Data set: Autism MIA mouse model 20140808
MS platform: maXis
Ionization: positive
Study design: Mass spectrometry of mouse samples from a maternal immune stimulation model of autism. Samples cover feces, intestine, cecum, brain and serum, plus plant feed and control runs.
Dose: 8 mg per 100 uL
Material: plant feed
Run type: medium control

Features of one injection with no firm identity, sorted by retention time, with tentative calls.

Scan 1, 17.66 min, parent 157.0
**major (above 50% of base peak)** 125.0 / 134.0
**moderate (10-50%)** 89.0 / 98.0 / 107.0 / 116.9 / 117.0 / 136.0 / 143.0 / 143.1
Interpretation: Likely inorganic or metal-containing ion. Estimated probability 0.65.

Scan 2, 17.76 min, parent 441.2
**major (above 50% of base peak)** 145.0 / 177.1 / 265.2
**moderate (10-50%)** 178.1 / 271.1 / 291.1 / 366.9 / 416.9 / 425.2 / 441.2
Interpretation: Likely Diferuloyl putrescine, COc1cc(C=CC(=O)NCCCCNC(=O)C=Cc2ccc(O)c(OC)c2)ccc1O or a close isomer (C24H28N2O6, [M+H]+).

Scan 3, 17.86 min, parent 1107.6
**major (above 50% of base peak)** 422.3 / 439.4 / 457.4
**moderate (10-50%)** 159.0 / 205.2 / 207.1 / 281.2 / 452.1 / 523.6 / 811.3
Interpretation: Tentatively Soyasaponin A2, CC1(C)CC2C3=CCC4C5(C)CCC(OC6OC(C(=O)O)C(O)C(O)C6OC6OC(CO)C(O)C(O)C6O)C(C)(CO)C5CCC4(C)C3(C)CCC2(C)C(OC2OCC(O)C(OC3OC(CO)C(O)C(O)C3O)C2O)C1O or a related isomer (C53H86O24, [M+H]+).

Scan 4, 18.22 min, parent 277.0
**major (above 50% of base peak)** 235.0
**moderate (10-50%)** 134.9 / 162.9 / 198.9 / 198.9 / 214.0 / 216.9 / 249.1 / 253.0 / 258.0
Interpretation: Likely inorganic or metal-containing ion. Estimated probability 0.65.

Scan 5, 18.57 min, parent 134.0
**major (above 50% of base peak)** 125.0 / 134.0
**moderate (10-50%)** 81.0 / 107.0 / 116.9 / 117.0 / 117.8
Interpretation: Likely inorganic or metal-containing ion. Estimated probability 0.80.

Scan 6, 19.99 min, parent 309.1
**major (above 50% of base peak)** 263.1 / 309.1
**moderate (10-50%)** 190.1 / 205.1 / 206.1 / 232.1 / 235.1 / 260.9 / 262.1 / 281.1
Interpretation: Tentative composition C17H13N2O4+.

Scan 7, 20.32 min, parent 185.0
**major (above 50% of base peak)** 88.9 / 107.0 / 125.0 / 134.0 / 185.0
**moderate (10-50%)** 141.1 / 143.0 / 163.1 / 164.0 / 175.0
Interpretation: Likely inorganic or metal-containing ion. Estimated probability 0.65.

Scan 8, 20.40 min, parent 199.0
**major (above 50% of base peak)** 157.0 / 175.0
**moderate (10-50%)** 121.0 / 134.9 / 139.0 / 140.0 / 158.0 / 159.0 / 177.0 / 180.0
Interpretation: Likely inorganic or metal-containing ion. Estimated probability 0.65.
